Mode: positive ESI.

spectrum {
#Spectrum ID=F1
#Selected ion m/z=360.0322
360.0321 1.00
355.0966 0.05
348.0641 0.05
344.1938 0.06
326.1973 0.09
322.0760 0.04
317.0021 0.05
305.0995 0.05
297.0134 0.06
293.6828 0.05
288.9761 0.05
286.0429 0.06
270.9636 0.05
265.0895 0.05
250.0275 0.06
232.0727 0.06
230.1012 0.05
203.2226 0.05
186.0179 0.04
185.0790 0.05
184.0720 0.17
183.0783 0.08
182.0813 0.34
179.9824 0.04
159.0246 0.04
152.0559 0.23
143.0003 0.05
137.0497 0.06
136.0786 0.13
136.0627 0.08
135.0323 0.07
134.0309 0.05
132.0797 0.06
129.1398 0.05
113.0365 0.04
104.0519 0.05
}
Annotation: Small ions: 132.0797 C9H10N+. Retention time: 26 s.

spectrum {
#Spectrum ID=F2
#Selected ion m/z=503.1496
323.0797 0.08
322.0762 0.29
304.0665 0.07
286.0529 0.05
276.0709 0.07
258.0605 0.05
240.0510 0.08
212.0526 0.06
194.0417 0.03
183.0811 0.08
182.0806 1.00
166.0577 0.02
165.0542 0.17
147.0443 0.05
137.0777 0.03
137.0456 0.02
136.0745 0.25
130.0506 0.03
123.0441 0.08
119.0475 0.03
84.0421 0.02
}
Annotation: Tentative composition C20H27N2O13+. Confidence 0.58. Retention time: 33 s.
Annotated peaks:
  123.0441: C7H7O2+
  136.0745: C8H10NO+
  147.0443: C9H7O2+
  165.0542: C9H9O3+
  182.0806: C9H12NO3+
  258.0605: C10H12NO7+
  276.0709: C10H14NO8+
  286.0529: C11H12NO8+
  304.0665: C11H14NO9+
  322.0762: C11H16NO10+
Possible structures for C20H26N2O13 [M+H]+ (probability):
  13% O=C(O)CCC(NC(=O)C(O)C(O)C(O)C(O)C(=O)O)C(=O)NC(Cc1ccc(O)cc1)C(=O)O (in silico)
  87% something else

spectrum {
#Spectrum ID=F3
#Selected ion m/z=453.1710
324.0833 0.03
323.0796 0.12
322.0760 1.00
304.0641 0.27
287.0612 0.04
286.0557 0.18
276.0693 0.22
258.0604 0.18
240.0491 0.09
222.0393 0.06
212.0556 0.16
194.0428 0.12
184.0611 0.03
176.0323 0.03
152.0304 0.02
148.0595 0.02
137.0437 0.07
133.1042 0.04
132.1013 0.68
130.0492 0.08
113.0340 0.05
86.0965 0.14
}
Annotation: Small ions: 130.0492 C5H8NO3+, 86.0965 C5H12N+. Retention time: 37 s.

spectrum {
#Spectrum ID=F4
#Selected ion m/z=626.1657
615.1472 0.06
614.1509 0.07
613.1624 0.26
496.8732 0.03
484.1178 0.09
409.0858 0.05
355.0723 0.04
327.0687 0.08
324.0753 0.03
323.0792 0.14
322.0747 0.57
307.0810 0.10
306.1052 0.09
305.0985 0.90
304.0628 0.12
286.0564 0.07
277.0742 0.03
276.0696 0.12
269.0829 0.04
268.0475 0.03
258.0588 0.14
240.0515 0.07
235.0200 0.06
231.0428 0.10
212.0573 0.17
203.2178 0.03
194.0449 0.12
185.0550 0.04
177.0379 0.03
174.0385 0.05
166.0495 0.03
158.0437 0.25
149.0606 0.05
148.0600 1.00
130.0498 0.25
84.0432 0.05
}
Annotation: Small ions: 130.0498 C5H8NO3+, 84.0432 C4H6NO+. Retention time: 37 s.

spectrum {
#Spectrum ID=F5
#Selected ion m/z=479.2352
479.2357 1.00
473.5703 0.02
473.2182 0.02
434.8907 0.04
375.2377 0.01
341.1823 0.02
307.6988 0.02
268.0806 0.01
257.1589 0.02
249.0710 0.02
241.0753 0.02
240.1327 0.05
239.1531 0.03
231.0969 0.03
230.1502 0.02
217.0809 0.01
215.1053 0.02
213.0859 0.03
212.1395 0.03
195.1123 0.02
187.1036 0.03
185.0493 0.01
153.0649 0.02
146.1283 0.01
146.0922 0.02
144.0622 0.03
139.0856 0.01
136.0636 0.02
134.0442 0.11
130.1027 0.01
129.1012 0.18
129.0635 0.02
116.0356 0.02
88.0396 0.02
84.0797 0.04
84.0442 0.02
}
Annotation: Small ions: 146.1283 C6H16N3O+, 88.0396 C3H6NO2+, 84.0797 C5H10N+, 84.0442 C4H6NO+. Retention time: 92 s.

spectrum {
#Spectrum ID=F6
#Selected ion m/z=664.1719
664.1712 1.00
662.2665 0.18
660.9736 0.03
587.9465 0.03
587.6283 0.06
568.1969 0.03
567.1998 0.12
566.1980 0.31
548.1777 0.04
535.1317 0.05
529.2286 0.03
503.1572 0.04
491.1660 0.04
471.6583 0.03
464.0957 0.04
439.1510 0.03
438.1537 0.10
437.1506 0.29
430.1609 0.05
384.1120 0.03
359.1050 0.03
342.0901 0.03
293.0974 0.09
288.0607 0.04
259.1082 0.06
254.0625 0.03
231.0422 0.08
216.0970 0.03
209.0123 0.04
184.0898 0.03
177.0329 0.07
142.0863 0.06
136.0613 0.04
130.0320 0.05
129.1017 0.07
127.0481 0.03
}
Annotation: Small ions: 142.0863 C7H12NO2+, 129.1017 C6H13N2O+. Retention time: 95 s.

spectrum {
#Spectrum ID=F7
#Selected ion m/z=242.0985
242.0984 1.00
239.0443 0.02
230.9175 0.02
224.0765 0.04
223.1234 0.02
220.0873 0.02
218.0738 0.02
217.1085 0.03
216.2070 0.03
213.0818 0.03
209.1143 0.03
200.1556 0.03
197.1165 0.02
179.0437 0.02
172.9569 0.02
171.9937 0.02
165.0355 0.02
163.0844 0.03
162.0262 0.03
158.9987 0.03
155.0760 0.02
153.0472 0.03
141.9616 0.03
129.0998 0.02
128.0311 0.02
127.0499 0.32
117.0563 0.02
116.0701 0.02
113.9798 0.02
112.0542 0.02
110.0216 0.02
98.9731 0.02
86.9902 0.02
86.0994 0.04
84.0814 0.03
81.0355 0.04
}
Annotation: Ion formula C9H17NNaO5+; adduct and structure open. Another ion of the same compound would help confirm this. Retention time: 96 s.

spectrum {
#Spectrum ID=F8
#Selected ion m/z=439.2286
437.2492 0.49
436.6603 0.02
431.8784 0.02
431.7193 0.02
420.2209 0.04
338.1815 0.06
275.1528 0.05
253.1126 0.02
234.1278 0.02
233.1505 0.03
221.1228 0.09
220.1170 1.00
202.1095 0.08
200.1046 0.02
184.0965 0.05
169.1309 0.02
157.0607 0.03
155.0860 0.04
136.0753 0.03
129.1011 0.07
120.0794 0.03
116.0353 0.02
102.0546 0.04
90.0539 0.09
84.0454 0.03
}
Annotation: [2M+H]+ of C9H17NO5; best candidate, uncertain: pantothenic acid, CC(C)(CO)C(O)C(=O)NCCC(=O)O. Another ion of the same compound would help confirm this. Confidence 0.57. Retention time: 99 s.
Annotated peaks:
  90.0539: C3H8NO2+
  129.1011: C6H13N2O+
  184.0965: C9H14NO3+
  220.1170: C9H18NO5+

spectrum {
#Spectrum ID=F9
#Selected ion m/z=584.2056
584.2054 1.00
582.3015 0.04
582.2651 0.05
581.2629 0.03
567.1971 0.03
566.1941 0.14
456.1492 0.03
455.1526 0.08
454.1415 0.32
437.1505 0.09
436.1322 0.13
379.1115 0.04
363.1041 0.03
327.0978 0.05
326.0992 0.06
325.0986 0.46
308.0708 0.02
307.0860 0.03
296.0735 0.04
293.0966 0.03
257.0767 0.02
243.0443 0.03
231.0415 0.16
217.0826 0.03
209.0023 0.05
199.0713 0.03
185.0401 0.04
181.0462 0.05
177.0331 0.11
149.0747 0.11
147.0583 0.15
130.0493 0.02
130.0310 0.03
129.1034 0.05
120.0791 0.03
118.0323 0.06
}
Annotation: Tentative composition C21H38N5O10S2+. Confidence 0.52. Retention time: 106 s.
Annotated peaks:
  118.0323: C4H8NOS+
  130.0310: C5H8NOS+
  130.0493: C5H8NO3+
  147.0583: C5H11N2OS+
  181.0462: C5H13N2OS2+
  199.0713: C8H11N2O4+
  209.0023: C4H5N2O8+
  217.0826: C9H17N2S2+
  454.1415: C15H28N5O7S2+
  566.1941: C21H36N5O9S2+
  584.2054: C21H38N5O10S2+ (precursor)

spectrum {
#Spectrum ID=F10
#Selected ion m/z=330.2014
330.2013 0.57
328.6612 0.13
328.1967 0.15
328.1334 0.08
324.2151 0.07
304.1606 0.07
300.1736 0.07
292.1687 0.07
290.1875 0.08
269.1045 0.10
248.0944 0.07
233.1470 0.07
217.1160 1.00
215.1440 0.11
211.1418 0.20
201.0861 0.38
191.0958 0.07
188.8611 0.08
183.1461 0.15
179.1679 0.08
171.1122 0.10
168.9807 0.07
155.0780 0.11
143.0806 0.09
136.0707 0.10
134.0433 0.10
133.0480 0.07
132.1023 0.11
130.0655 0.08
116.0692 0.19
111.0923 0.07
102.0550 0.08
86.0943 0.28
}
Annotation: Tentative composition C15H28N3O5+. Retention time: 106 s.

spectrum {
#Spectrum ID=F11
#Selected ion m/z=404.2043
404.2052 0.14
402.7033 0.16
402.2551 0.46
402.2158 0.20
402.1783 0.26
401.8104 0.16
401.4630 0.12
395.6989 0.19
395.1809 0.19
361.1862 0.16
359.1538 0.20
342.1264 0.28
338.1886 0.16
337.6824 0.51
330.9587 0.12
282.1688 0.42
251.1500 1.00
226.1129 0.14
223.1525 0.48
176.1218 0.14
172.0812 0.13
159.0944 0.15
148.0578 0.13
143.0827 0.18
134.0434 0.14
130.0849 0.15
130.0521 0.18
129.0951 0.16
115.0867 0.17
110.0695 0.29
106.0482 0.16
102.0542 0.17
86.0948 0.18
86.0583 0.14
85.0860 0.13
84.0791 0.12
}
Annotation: Small ions: 115.0867 C5H11N2O+, 102.0542 C4H8NO2+. Retention time: 106 s.

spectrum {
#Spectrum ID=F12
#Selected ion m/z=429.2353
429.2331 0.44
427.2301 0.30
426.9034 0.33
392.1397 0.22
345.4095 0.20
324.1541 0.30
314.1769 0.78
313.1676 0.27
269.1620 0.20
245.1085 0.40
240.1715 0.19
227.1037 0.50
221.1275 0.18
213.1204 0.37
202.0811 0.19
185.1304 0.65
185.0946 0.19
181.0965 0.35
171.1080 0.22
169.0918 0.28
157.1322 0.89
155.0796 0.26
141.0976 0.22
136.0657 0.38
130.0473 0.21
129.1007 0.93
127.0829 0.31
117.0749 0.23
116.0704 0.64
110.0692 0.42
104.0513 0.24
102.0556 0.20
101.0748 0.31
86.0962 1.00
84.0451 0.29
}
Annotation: Small ions: 116.0704 C5H10NO2+, 86.0962 C5H12N+. Retention time: 110 s.

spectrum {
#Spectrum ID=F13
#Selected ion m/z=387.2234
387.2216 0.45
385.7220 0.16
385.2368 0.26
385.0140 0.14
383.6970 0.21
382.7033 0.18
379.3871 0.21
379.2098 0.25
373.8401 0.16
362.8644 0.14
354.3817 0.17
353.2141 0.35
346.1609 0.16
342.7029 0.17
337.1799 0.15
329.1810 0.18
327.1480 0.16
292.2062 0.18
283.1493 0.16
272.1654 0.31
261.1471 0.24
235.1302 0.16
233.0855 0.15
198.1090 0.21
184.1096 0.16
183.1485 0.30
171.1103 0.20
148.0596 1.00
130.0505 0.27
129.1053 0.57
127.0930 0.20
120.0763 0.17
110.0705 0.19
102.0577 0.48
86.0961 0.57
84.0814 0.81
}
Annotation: Small ions: 110.0705 C5H8N3+, 86.0961 C5H12N+. Retention time: 113 s.

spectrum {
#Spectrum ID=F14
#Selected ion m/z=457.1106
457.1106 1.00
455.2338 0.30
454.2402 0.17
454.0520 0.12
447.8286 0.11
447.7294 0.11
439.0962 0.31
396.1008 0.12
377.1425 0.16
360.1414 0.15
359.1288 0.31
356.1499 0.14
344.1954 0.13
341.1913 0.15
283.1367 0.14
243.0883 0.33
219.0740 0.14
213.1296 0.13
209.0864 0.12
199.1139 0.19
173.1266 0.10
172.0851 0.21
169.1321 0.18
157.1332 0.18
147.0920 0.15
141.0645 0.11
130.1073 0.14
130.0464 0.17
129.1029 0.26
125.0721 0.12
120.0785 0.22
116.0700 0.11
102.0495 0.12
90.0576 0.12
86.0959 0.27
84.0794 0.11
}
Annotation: [M+H]+ of C17H21N4O9P; best candidate, uncertain: flavin mononucleotide, Cc1cc2nc3c(O)nc(=O)nc-3n(CC(O)C(O)C(O)COP(=O)(O)O)c2cc1C. Retention time: 113 s.

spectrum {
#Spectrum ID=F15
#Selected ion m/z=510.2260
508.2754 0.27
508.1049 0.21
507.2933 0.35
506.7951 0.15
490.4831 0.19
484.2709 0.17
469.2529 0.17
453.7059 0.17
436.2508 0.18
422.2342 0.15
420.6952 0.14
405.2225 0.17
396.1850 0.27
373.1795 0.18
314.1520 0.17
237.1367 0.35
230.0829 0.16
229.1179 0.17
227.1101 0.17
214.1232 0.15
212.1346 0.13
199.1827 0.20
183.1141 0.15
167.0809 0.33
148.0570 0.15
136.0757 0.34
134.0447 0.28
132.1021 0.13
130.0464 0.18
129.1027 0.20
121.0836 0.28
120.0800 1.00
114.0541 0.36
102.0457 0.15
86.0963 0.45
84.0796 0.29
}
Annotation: Small ions: 136.0757 C8H10NO+, 132.1021 C6H14NO2+, 120.0800 C8H10N+, 114.0541 C5H8NO2+, 86.0963 C5H12N+, 84.0796 C5H10N+. Retention time: 118 s.

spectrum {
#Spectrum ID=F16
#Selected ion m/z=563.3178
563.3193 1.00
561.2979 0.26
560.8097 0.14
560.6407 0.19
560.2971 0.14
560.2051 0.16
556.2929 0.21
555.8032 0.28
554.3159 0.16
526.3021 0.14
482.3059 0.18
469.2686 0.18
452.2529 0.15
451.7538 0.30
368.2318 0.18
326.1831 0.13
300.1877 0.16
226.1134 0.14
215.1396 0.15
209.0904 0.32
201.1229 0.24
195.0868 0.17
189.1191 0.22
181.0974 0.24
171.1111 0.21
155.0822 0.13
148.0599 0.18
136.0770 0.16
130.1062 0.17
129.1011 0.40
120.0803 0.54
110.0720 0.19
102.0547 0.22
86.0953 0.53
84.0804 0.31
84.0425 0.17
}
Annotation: Small ions: 120.0803 C8H10N+, 102.0547 C4H8NO2+, 86.0953 C5H12N+, 84.0804 C5H10N+. Retention time: 120 s.

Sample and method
Organism: Mus musculus
Instrument: maXis
Health: autism spectrum disorder model
Data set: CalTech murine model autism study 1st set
